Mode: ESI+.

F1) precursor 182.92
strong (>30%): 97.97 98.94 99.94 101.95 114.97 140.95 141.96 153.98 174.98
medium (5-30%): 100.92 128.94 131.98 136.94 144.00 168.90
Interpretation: Likely inorganic or metal-containing ion. Confidence 0.65. RT 588 s.

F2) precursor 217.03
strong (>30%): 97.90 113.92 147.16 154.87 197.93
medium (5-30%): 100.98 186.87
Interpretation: Likely inorganic or metal-containing ion. Confidence 0.65. RT 601 s.

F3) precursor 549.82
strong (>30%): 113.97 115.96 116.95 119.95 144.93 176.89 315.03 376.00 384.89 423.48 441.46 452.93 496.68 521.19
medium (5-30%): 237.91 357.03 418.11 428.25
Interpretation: Likely inorganic or metal-containing ion. Confidence 0.65. RT 580 s.

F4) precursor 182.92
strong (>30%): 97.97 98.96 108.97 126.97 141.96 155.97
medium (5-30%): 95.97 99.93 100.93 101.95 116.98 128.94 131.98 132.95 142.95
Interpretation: Likely inorganic or metal-containing ion. Confidence 0.65. RT 585 s.

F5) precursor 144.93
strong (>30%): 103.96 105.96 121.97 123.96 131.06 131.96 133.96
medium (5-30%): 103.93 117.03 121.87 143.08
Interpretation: Likely inorganic or metal-containing ion. Confidence 0.80. RT 546 s.

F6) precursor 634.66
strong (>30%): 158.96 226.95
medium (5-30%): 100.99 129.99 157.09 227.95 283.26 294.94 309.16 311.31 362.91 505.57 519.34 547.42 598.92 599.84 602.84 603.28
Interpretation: Likely inorganic or metal-containing ion. Confidence 0.65. RT 548 s.

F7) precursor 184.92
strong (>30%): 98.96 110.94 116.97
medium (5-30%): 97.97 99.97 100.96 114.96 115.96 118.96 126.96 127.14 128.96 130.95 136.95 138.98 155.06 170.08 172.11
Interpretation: Likely inorganic or metal-containing ion. Confidence 0.65. RT 564 s.

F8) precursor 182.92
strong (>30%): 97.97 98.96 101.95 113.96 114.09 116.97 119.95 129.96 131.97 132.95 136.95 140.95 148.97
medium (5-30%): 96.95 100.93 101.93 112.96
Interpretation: Likely inorganic or metal-containing ion. Confidence 0.65. RT 575 s.

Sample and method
Instrument: maXis
Sample: material: HETISINE; extract: methanol; run type: standard; method: Bruker maXis qTOF, C18, positive ESI, data-dependent MS/MS
Data set: Pretwick Phytochemical Library (NIH)
